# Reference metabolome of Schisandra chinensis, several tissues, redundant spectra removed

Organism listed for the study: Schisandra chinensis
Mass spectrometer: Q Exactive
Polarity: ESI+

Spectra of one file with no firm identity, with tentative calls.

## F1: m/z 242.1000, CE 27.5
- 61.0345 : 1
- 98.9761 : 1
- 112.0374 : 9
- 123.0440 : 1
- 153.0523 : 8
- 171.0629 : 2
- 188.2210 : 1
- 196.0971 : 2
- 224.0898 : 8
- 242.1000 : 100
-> [M+Na]+ of C9H17NO5, probably pantothenic acid, CC(C)(CO)C(O)C(=O)NCCC(=O)O. (p = 0.84).
Chance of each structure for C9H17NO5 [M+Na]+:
pantothenic acid, CC(C)(CO)C(O)C(=O)NCCC(=O)O: 0.84
other: 0.16
Annotated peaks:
m/z 112.0374 C3H7NNaO2+ loss of C6H10O3
m/z 123.0440 C7H7O2+ loss of C2H10NNaO3
m/z 153.0523 C6H10NaO3+ loss of C3H7NO2
m/z 171.0629 C6H12NaO4+ loss of C3H5NO
m/z 224.0898 C9H15NNaO4+ loss of H2O
m/z 242.1000 C9H17NNaO5+ (precursor)

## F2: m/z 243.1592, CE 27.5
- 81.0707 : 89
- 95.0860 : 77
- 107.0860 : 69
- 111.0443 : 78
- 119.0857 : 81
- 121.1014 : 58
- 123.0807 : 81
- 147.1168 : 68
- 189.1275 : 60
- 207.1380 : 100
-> Likely formula C13H22O4 ([M+H]+, ion C13H23O4+). (p = 0.85).
Annotated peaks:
m/z 81.0707 C6H9+ loss of C7H14O4
m/z 95.0860 C7H11+ loss of C6H12O4
m/z 107.0860 C8H11+ loss of C5H12O4
m/z 111.0443 C6H7O2+ loss of C7H16O2
m/z 119.0857 C9H11+ loss of C4H12O4
m/z 121.1014 C9H13+ loss of C4H10O4
m/z 123.0807 C8H11O+ loss of C5H12O3
m/z 147.1168 C11H15+ loss of C2H8O4
m/z 189.1275 C13H17O+ loss of 3 H2O
m/z 207.1380 C13H19O2+ loss of 2 H2O

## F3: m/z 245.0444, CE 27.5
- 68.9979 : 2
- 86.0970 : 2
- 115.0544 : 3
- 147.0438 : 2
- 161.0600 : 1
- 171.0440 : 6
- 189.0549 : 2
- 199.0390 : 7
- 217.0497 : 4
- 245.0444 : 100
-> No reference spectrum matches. No formula scored well. Losses from the precursor: CO to 217.0497, CH2O2 to 199.0390, C2H2O3 to 171.0440. By mass alone: 115.0544 C9H7+.

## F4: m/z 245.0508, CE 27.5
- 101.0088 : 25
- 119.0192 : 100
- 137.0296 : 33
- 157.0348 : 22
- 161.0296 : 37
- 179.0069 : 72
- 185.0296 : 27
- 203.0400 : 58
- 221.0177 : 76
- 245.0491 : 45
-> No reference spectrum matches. No formula scored well. Losses from the precursor: C2H2O to 203.0400, C2H4O2 to 185.0296.

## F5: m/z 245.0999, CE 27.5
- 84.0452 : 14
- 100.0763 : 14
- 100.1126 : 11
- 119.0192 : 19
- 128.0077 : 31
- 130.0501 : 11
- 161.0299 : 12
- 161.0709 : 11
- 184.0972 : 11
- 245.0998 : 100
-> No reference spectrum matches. No formula scored well. By mass alone: 100.0763 C5H10NO+.

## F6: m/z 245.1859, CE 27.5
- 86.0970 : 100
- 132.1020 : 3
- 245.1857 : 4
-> [M+H]+ of C12H24N2O3; a weak lead is H-Leu-Ile-OH, CCC(C)C(NC(=O)C(N)CC(C)C)C(=O)O or something close to it. Class: Carboxylic acids and derivatives. (p = 0.52).
Chance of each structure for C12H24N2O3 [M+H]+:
Isoleucylisoleucine, CCC(C)C(N)C(=O)NC(C(=O)O)C(C)CC: 0.06
Leucylleucine, CC(C)CC(N)C(=O)NC(CC(C)C)C(=O)O: 0.05
H-Leu-Ile-OH, CCC(C)C(NC(=O)C(N)CC(C)C)C(=O)O: 0.05
H-Ile-Leu-OH, CCC(C)C(N)C(=O)NC(CC(C)C)C(=O)O: 0.04
other: 0.80
Annotated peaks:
m/z 86.0970 C5H12N+ loss of C7H13NO3
m/z 245.1857 C12H25N2O3+ (precursor)

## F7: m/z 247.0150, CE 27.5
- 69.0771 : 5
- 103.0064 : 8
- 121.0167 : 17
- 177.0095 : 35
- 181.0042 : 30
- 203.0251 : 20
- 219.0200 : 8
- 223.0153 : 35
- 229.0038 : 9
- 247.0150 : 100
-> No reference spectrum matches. Tentative formulas, best first: C8H9Cl2N4O+ 0.19. Losses from the precursor: H2O to 229.0038, CO to 219.0200, CO2 to 203.0251.

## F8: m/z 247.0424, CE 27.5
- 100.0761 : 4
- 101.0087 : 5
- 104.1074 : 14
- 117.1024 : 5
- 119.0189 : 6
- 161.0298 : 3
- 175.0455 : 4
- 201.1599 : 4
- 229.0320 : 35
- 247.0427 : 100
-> Tentative composition C7H12NaO8+. The call may need more than this one scan.
